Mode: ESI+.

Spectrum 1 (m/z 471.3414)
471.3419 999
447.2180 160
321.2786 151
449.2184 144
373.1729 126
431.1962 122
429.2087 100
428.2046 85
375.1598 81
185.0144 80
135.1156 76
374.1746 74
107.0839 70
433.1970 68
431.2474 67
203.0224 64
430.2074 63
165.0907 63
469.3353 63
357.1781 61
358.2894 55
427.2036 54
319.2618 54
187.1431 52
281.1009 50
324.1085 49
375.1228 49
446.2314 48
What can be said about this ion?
The ion is C28H48NaO4+. This ion alone may not settle the call. Eluted at 9.2 min.

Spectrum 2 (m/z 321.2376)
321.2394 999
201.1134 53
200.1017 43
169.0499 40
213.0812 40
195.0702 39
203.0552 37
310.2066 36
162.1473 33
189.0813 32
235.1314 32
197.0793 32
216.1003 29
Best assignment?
The ion is C18H34NaO3+. This ion alone may not settle the call. Eluted at 9.4 min.

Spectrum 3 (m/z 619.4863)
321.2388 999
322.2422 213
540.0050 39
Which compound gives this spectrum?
Tentative composition C36H68NaO6+. Estimated probability 0.82. Eluted at 9.4 min.
Peak formulas, by exact mass: 321.2388 C18H34NaO3+

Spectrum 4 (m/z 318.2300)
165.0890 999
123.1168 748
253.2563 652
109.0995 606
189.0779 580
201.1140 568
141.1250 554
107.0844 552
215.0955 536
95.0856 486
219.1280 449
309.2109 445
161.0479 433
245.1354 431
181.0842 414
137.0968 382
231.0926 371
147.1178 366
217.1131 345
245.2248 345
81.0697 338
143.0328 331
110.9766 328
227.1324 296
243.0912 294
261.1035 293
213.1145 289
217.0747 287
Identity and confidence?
By mass alone: 123.1168 C9H15+, 95.0856 C7H11+, 81.0697 C6H9+. No confident formula. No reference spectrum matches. Eluted at 9.4 min.

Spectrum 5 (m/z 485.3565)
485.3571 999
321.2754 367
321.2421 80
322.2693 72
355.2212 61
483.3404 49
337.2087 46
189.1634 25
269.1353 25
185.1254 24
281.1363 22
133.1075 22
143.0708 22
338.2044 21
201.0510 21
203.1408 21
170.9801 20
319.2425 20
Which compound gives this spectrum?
Tentative composition C29H50NaO4+. This ion alone may not settle the call. Estimated probability 0.73. Eluted at 9.5 min.
Peak formulas, by exact mass: 143.0708 C7H11O3+; 189.1634 C14H21+; 201.0510 C10H10NaO3+; 203.1408 C12H20NaO+; 321.2421 C20H33O3+; 321.2754 C19H38NaO2+; 485.3571 C29H50NaO4+ (precursor)

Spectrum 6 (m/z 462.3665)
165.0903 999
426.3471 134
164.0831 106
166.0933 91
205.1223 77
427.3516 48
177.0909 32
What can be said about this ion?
Mass differences fit 2 H2O to 426.3471. Candidate ion formulas, none certain: C27H48N3O3+, score 0.69; C25H53NO4P+, score 0.17. The first would be C27H47N3O3 as [M+H]+. Assuming C27H48N3O3+: fragments: 426.3471 C27H44N3O+, 205.1223 C13H17O2+, 165.0903 C10H13O2+. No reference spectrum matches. Eluted at 9.6 min.

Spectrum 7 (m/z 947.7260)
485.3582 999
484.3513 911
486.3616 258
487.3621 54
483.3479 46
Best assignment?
Ion C58H100NaO8+, likely [2M+Na]+ of C29H50O4; structure open. This ion alone may not settle the call. Estimated probability 0.78. Eluted at 9.6 min.
Peak formulas, by exact mass: 483.3479 C31H47O4+; 485.3582 C29H50NaO4+

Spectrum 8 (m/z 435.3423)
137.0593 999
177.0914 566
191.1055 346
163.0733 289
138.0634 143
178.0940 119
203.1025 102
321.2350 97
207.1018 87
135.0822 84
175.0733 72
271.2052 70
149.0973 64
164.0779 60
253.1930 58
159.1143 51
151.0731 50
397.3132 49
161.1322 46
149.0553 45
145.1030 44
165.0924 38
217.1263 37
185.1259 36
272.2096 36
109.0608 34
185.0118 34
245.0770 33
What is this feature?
Tentative composition C27H47O4+. A better scan would help confirm this. Estimated probability 0.68. Eluted at 9.6 min.
Chance of each structure for C27H46O4 [M+H]+: 0.22 [16]-Gingerol, CCCCCCCCCCCCCCCC(O)CC(=O)CCc1ccc(O)c(OC)c1; 0.03 Cc1cc(O)cc2c1OC(C)(CCCC(C)CCCC(C)CCCC(CO)CO)CC2; 0.75 something else
Peak formulas, by exact mass: 137.0593 C8H9O2+; 161.1322 C12H17+; 177.0914 C11H13O2+; 191.1055 C12H15O2+; 207.1018 C12H15O3+

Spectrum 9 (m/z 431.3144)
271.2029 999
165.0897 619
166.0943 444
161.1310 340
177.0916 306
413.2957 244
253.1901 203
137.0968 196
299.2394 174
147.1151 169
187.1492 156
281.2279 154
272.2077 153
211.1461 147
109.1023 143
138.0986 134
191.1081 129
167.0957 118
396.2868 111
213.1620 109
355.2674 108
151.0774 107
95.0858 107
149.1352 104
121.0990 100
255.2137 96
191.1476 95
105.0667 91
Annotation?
Tentative composition C27H43O4+. A better scan would help confirm this. Some main peaks are unassigned, so the spectrum may be mixed. Eluted at 9.6 min.

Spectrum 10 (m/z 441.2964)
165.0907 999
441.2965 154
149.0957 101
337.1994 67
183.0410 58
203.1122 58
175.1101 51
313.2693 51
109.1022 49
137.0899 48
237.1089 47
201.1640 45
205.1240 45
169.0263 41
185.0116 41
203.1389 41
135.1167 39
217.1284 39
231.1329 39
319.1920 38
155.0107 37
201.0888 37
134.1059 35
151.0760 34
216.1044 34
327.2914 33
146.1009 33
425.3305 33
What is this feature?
Tentative composition C28H41O4+. Estimated probability 0.55. Eluted at 9.7 min.
Peak formulas, by exact mass: 149.0957 C10H13O+; 165.0907 C10H13O2+; 201.1640 C15H21+; 441.2965 C28H41O4+ (precursor)

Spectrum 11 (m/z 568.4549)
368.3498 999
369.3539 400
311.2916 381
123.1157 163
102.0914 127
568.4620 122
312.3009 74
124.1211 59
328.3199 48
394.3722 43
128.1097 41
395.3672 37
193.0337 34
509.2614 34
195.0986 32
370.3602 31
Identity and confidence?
Ion C33H62NO6+, likely [M+H]+ of C33H61NO6; structure open. A better scan would help confirm this. Estimated probability 0.80. Eluted at 9.8 min.
Chance of each structure for C33H61NO6 [M+H]+: 0.16 CCCCCCCCCCCCCCCCCC(=O)OCCN1C(C)(C)CC(OC(=O)CCC(=O)O)CC1(C)C (in silico); 0.84 something else
Peak formulas, by exact mass: 102.0914 C5H12NO+; 123.1157 C9H15+; 328.3199 C20H42NO2+; 368.3498 C23H46NO2+; 568.4620 C33H62NO6+ (precursor)

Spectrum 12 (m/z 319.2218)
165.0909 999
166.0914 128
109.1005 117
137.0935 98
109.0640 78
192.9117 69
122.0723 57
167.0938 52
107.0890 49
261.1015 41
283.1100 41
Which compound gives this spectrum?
By mass alone: 109.1005 C8H13+. Candidate ion formulas, none certain: C18H32NaO3+, score 0.11. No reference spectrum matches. Eluted at 9.9 min.

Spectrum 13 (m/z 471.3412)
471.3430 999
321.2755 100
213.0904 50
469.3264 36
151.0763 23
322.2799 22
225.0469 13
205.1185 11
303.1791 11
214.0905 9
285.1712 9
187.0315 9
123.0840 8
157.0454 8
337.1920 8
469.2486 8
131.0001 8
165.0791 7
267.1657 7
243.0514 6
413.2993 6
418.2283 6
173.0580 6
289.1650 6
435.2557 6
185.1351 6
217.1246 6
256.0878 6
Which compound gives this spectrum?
Tentative composition C28H48NaO4+. This ion alone may not settle the call. Eluted at 9.9 min.

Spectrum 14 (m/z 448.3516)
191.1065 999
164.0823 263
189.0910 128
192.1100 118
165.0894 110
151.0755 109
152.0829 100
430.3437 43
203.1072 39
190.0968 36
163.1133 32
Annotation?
By mass alone: 151.0755 C9H11O2+. Candidate ion formulas, none certain: C24H51NO4P+, score 0.57; C26H46N3O3+, score 0.11. The first would be C24H50NO4P as [M+H]+. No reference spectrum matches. Eluted at 9.9 min.

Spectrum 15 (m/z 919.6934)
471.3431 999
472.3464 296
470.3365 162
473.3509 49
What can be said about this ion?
Tentative composition C56H96NaO8+. Estimated probability 0.79. Eluted at 10.0 min.
Peak formulas, by exact mass: 471.3431 C28H48NaO4+

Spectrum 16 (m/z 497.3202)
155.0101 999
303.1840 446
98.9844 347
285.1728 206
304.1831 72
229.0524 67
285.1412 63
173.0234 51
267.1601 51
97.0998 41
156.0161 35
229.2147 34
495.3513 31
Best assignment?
Tentatively the lipid LPG O-18:1 (C24H49O8P, [M+H]+). Estimated probability 0.59. Eluted at 10.0 min.
Peak formulas, by exact mass: 98.9844 H4O4P+; 155.0101 C3H8O5P+

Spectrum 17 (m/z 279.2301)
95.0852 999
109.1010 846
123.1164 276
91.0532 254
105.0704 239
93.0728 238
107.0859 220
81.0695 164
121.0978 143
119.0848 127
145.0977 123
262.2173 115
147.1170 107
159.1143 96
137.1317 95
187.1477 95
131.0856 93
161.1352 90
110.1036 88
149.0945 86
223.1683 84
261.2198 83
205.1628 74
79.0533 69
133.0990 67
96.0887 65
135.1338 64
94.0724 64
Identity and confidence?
Likely the lipid FA 18:3 (C18H30O2, [M+H]+). Estimated probability 0.80. Eluted at 10.0 min.
Peak formulas, by exact mass: 79.0533 C6H7+; 81.0695 C6H9+; 91.0532 C7H7+; 95.0852 C7H11+; 105.0704 C8H9+; 107.0859 C8H11+; 109.1010 C8H13+; 119.0848 C9H11+; 123.1164 C9H15+; 131.0856 C10H11+; 137.1317 C10H17+; 147.1170 C11H15+; 223.1683 C14H23O2+ loss of C4H8; 261.2198 C18H29O+ loss of H2O

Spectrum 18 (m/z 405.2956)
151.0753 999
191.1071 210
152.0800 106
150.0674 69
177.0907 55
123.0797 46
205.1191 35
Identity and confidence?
[M+H]+ of C25H40O4; a weak lead is 11'-Carboxy-gamma-chromanol, Cc1c(O)cc2c(c1C)OC(C)(CCCC(C)CCCC(C)CCC(=O)O)CC2 or something close to it. Estimated probability 0.52. Eluted at 10.0 min.
Chance of each structure for C25H40O4 [M+H]+: 0.46 11'-Carboxy-gamma-chromanol, Cc1c(O)cc2c(c1C)OC(C)(CCCC(C)CCCC(C)CCC(=O)O)CC2; 0.54 something else
Peak formulas, by exact mass: 123.0797 C8H11O+; 151.0753 C9H11O2+; 177.0907 C11H13O2+; 191.1071 C12H15O2+

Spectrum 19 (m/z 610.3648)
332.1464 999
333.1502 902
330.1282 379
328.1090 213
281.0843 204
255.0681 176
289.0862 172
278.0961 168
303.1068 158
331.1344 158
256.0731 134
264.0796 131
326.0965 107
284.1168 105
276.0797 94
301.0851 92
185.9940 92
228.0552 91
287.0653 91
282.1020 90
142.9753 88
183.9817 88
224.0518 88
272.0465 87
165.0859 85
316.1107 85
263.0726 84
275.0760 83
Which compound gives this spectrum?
Candidate ion formulas, none certain: C31H52N3O9+, score 0.09. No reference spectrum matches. Eluted at 10.0 min.

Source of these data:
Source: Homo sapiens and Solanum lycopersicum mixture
Instrument: maXis
Extract: 70/30 methanol/water, SPE Oasis HLB
Material: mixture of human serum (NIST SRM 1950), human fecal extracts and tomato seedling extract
Serum percent: 0
Study: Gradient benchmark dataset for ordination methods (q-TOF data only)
